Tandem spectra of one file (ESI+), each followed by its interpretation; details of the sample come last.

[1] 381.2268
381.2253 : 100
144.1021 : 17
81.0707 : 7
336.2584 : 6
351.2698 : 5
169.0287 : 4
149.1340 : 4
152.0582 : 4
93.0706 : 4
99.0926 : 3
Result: Best ion formula, uncertain: C21H33O6+. A better scan would help confirm this. Retention time: 219 s.

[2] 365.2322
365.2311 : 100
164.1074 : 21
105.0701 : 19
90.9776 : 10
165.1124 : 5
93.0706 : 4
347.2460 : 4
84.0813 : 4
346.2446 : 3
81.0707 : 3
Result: Small ions: 105.0701 C8H9+, 93.0706 C7H9+, 84.0813 C5H10N+, 81.0707 C6H9+. Commonly read as 84.0813 (lysine or pipecolate immonium), though other structures fit. Retention time: 220 s.

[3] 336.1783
336.1781 : 100 (precursor)
304.1517 : 24 (C15H23NNaO4+ (loss of CH4O))
305.1606 : 5 (C15H24NNaO4+•)
250.9439 : 4
232.9318 : 3
278.1787 : 2
81.0707 : 1 (C6H9+)
222.9473 : 1
171.1275 : 1
258.1354 : 1 (C12H20NO5+ (loss of C4H7Na))
Result: Best ion formula, uncertain: C16H27NNaO5+. Estimated probability 0.62. Retention time: 220 s.

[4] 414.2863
260.1856 : 100 (C13H26NO4+)
90.0551 : 58 (C3H8NO2+)
242.1749 : 43 (C13H24NO3+)
258.1702 : 39 (C13H24NO4+)
275.2010 : 28
289.2170 : 22 (C19H29O2+)
212.1646 : 22 (C12H22NO2+)
81.0702 : 22 (C6H9+)
210.1492 : 19 (C12H20NO2+)
119.0870 : 18
Result: Best ion formula, uncertain: C22H40NO6+. A better scan would help confirm this. Estimated probability 0.74. Retention time: 221 s.

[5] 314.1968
264.1594 : 100 (C15H22NO3+ (loss of CH6O2))
282.1698 : 69 (C15H24NO4+ (loss of CH4O))
250.1438 : 29 (C14H20NO3+ (loss of C2H8O2))
265.1621 : 21
193.1227 : 19 (C12H17O2+)
283.1727 : 13
232.9281 : 12
102.0923 : 9 (C5H12NO+)
250.9429 : 6
232.1368 : 6
Result: Best ion formula, uncertain: C16H28NO5+. Estimated probability 0.51. Retention time: 221 s.

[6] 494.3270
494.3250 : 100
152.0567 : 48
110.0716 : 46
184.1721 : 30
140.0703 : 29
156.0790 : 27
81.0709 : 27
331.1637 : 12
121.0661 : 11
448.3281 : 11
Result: Small ions: 121.0661 C8H9O+, 81.0709 C6H9+. Retention time: 221 s.

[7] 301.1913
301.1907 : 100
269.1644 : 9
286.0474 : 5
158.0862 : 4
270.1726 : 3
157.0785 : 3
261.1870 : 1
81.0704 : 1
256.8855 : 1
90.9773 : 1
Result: Best ion formula, uncertain: C18H25N2O2+. A better scan would help confirm this. Retention time: 221 s.

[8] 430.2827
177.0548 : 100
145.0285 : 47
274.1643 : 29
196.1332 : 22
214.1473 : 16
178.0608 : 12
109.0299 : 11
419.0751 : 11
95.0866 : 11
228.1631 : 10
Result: Small ions: 95.0866 C7H11+. Retention time: 222 s.

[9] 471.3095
148.0605 : 100 (C5H10NO4+)
471.3075 : 96 (precursor)
130.0500 : 62 (C5H8NO3+)
371.2181 : 55 (C18H31N2O6+)
84.0445 : 48 (C4H6NO+)
102.0549 : 25 (C4H8NO2+)
202.1074 : 25 (C9H16NO4+)
123.1184 : 19
324.2220 : 14 (C21H28N2O+•)
270.2101 : 12
Result: Best ion formula, uncertain: C24H43N2O7+. A better scan would help confirm this. Estimated probability 0.72. Retention time: 223 s.

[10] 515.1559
177.0548 : 100 (C10H9O3+)
145.0285 : 21 (C9H5O2+)
178.0582 : 11
303.0856 : 7 (C16H15O6+)
127.0390 : 4
109.0285 : 4
Result: Likely formula C26H26O11 ([M+H]+, ion C26H27O11+). Class: Cinnamic acids and derivatives. Estimated probability 0.71. Retention time: 223 s.
Ranked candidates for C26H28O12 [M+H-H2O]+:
COc1cc(C=CC(=O)OC2C(O)C(O)C(O)C(OC(=O)C=Cc3ccc(O)c(OC)c3)C2O)ccc1O (9%)
COc1cc(C=CC(=O)OC2C(O)C(O)C(OC(=O)C=Cc3ccc(O)c(OC)c3)C(O)C2O)ccc1O (6%)
none of these (85%)

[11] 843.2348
843.2304 : 100 (precursor)
343.0850 : 37
537.1466 : 23
329.0888 : 9 (C14H17O9+)
343.0448 : 8
344.0882 : 6
177.0565 : 6
391.0713 : 5
303.3572 : 4
129.1361 : 4
Result: Likely formula C38H44O20 ([M+Na]+, ion C38H44NaO20+). A better scan would help confirm this. Estimated probability 0.74. Retention time: 223 s.

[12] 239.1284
105.0336 : 100 (C7H5O+)
163.0755 : 86 (C10H11O2+ (loss of C3H8O2))
109.0285 : 78 (C6H5O2+)
189.0911 : 68 (C12H13O2+ (loss of CH6O2))
225.1125 : 62 (C12H17O4+ (loss of CH2))
161.0962 : 54 (C11H13O+ (loss of C2H6O3))
107.0493 : 31 (C7H7O+)
171.0805 : 27 (C12H11O+ (loss of CH8O3))
133.1012 : 26 (C10H13+)
111.0805 : 24 (C7H11O+)
Result: Likely formula C13H18O4 ([M+H]+, ion C13H19O4+). Estimated probability 0.84. Retention time: 224 s.

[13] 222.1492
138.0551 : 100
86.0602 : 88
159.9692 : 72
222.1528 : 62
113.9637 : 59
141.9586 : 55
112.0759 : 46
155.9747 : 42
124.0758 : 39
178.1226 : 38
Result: Small ions: 86.0602 C4H8NO+. Retention time: 224 s.

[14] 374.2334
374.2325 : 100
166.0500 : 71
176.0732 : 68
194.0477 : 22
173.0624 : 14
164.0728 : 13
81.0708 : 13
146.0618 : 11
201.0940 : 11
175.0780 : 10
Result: Best ion formula, uncertain: C22H32NO4+. A better scan would help confirm this. Retention time: 225 s.

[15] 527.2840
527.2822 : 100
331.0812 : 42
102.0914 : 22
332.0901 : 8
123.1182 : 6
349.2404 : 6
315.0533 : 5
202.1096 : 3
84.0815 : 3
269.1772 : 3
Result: Ion formula C25H44NaO10+; adduct and structure open. Another ion of the same compound would help confirm this. Retention time: 225 s.

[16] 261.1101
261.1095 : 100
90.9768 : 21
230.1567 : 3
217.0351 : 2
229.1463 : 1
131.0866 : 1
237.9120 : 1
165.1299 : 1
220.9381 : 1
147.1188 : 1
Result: Best ion formula, uncertain: C13H18NaO4+. Another ion of the same compound would help confirm this. Retention time: 225 s.

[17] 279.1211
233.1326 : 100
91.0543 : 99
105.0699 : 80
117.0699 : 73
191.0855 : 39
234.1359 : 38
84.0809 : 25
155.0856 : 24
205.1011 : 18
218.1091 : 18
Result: Small ions: 155.0856 C12H11+, 117.0699 C9H9+, 105.0699 C8H9+, 91.0543 C7H7+, 84.0809 C5H10N+. Commonly read as 91.0543 (benzyl or tropylium), 84.0809 (lysine or pipecolate immonium), though other structures fit. Retention time: 225 s.

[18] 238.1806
238.1804 : 100 (precursor)
178.1593 : 34 (C12H20N+ (loss of C2H4O2))
180.0656 : 26
105.0336 : 25 (C7H5O+)
210.1855 : 24 (C13H24NO+ (loss of CO))
163.0756 : 22
122.0601 : 20 (C7H8NO+)
206.1543 : 14 (C13H20NO+ (loss of CH4O))
85.0656 : 10 (C5H9O+)
83.0865 : 9 (C6H11+)
Result: Likely formula C14H23NO2 ([M+H]+, ion C14H24NO2+). Estimated probability 0.77. Retention time: 227 s.

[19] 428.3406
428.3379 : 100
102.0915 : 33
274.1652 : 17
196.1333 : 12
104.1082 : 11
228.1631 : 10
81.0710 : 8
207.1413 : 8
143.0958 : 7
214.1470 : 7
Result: Small ions: 104.1082 C5H14NO+, 81.0710 C6H9+. Commonly read as 104.1082 (choline), though other structures fit. Retention time: 227 s.

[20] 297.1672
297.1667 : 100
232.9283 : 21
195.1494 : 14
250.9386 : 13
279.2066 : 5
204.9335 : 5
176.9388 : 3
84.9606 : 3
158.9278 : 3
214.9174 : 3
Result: Reads as inorganic or metal-containing ion. A better scan would help confirm this. Estimated probability 0.78. Retention time: 227 s.

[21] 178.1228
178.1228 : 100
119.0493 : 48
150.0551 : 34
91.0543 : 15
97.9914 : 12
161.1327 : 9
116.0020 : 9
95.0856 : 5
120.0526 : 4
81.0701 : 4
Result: Ion formula C11H16NO+; adduct and structure open. Retention time: 228 s.

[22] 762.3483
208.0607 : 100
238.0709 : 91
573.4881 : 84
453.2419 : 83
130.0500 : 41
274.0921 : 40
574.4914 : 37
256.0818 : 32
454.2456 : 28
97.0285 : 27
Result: Small ions: 130.0500 C5H8NO3+. Retention time: 228 s.

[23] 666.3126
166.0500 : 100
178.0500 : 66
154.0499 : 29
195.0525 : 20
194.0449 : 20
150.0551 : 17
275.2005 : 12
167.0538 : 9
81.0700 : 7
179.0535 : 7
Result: Small ions: 81.0700 C6H9+. Retention time: 229 s.

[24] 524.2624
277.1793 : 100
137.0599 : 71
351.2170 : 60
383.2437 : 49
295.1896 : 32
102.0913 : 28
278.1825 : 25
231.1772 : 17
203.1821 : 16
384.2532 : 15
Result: Mass differences fit C2H8NO4P to 383.2437. Retention time: 230 s.

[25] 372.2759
216.1597 : 100 (C11H22NO3+)
184.1333 : 94 (C10H18NO2+)
166.1228 : 30 (C10H16NO+)
217.1630 : 13
166.0499 : 13 (C8H8NO3+)
354.2641 : 13 (C20H36NO4+ (loss of H2O))
240.1634 : 11
81.0700 : 11 (C6H9+)
194.0447 : 11
185.1368 : 11
Result: Best ion formula, uncertain: C20H38NO5+. A better scan would help confirm this. Estimated probability 0.69. Retention time: 230 s.

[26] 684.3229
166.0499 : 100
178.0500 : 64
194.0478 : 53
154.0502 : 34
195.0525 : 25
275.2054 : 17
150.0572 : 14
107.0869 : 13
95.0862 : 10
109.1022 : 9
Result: Small ions: 109.1022 C8H13+, 95.0862 C7H11+. Retention time: 230 s.

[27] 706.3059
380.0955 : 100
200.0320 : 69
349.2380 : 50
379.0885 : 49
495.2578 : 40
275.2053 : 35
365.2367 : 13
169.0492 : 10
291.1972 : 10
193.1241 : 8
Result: No confident match or formula. Retention time: 230 s.

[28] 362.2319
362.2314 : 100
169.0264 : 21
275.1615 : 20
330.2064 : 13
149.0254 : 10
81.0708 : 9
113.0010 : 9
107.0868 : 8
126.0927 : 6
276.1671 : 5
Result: Best ion formula, uncertain: C21H32NO4+. A better scan would help confirm this. Retention time: 231 s.

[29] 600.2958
453.2419 : 100
454.2449 : 33
282.1518 : 31 (C15H24NO2S+)
384.1715 : 29
350.2151 : 14
385.1765 : 11
368.2256 : 10
270.1029 : 10
168.0842 : 8 (C9H14NS+)
231.0435 : 8
Result: Best ion formula, uncertain: C28H46N3O9S+. A better scan would help confirm this. Estimated probability 0.62. Retention time: 232 s.

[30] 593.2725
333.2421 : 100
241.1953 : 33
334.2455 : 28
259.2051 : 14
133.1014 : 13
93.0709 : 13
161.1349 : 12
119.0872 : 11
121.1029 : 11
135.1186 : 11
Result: Small ions: 133.1014 C10H13+, 93.0709 C7H9+. Retention time: 232 s.

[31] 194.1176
194.1177 : 100 (precursor)
135.0441 : 56 (C8H7O2+ (loss of C3H9N))
164.0707 : 23 (C9H10NO2+ (loss of C2H6))
113.9638 : 17
178.0499 : 15
150.0551 : 11 (C8H8NO2+ (loss of C3H8))
131.9744 : 9
166.0500 : 7
136.0475 : 5
110.0602 : 5 (C6H8NO+ (loss of C5H8O))
Result: Likely formula C11H15NO2 ([M+H]+, ion C11H16NO2+). Estimated probability 0.72. Retention time: 232 s.

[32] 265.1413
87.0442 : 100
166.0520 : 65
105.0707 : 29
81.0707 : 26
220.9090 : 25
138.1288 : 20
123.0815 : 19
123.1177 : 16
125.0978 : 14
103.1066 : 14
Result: Small ions: 123.1177 C9H15+, 123.0815 C8H11O+, 87.0442 C4H7O2+, 81.0707 C6H9+. Retention time: 232 s.

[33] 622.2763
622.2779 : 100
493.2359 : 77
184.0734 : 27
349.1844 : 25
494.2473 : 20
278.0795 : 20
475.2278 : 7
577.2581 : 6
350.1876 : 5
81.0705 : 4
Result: Mass differences fit C5H7NO3 to 493.2359. Small ions: 81.0705 C6H9+. Retention time: 233 s.

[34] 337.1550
177.0548 : 100 (C10H9O3+ feruloyl acylium)
145.0285 : 24 (C9H5O2+)
178.0584 : 12
232.9322 : 5
292.1956 : 4
146.0340 : 4
144.0830 : 3
Result: [M+H]+ of C20H20N2O3, probably COc1cc(C=CC(=O)NCCc2c[nH]c3ccccc23)ccc1O. Estimated probability 0.75. Retention time: 234 s.
Ranked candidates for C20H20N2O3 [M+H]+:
COc1cc(C=CC(=O)NCCc2c[nH]c3ccccc23)ccc1O (75%)
none of these (25%)

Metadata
Species: Zea mays
Instrument: Q-Exactive
Preparation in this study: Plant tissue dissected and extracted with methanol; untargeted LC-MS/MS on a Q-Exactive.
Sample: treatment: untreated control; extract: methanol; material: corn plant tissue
Data set: Corn-Bacillus Interaction V
